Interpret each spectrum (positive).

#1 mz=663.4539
119.0017: 37
125.0668: 42
134.0433: 37
134.8415: 39
148.8484: 37
259.2240: 41
285.8984: 40
298.1209: 40
308.1701: 40
316.1830: 43
327.0782: 399 C18H16O4P+
383.1403: 137 C22H24O4P+
439.2033: 356 C26H32O4P+
465.0920: 40
495.2659: 1000 C30H40O4P+
534.3588: 41
541.1411: 39
551.3290: 430 C34H48O4P+
607.3912: 460 C38H56O4P+
663.4532: 520 C42H64O4P+ precursor
Annotation?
[M+H]+ of C42H63O4P, probably Tris(2,4-di-tert-butylphenyl)phosphate, CC(C)(C)c1ccc(OP(=O)(Oc2ccc(C(C)(C)C)cc2C(C)(C)C)Oc2ccc(C(C)(C)C)cc2C(C)(C)C)c(C(C)(C)C)c1. Retention time: 17.9 min.
Ranked candidates for C42H63O4P [M+H]+: Tris(2,4-di-tert-butylphenyl)phosphate, CC(C)(C)c1ccc(OP(=O)(Oc2ccc(C(C)(C)C)cc2C(C)(C)C)Oc2ccc(C(C)(C)C)cc2C(C)(C)C)c(C(C)(C)C)c1, p=0.76; tris(3,5-ditert-butylphenyl) phosphate, CC(C)(C)c1cc(OP(=O)(Oc2cc(C(C)(C)C)cc(C(C)(C)C)c2)Oc2cc(C(C)(C)C)cc(C(C)(C)C)c2)cc(C(C)(C)C)c1, p=0.04; other, p=0.20

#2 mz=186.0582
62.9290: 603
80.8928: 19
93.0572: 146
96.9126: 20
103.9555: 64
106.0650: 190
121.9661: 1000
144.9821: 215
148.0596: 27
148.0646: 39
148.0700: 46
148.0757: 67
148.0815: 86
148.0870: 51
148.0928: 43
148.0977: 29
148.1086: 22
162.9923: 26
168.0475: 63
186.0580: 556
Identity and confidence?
Reads as metal adduct ion. Retention time: 17.9 min.

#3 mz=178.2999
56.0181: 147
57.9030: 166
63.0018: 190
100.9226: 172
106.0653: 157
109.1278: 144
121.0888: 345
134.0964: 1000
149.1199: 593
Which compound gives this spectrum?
No formula scored well. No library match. Retention time: 17.9 min.

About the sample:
Sample origin: Escherichia coli
Instrument: Orbitrap Fusion Lumos
Preparation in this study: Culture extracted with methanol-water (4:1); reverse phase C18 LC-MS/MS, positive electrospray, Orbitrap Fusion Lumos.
Extract: methanol-water (4:1)
Strain: BL21(DE3)
Method: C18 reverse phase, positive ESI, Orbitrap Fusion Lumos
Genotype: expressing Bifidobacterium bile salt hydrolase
Treatment: untreated
Bile acid set: unconjugated (CD)
Material: bacterial culture
Title: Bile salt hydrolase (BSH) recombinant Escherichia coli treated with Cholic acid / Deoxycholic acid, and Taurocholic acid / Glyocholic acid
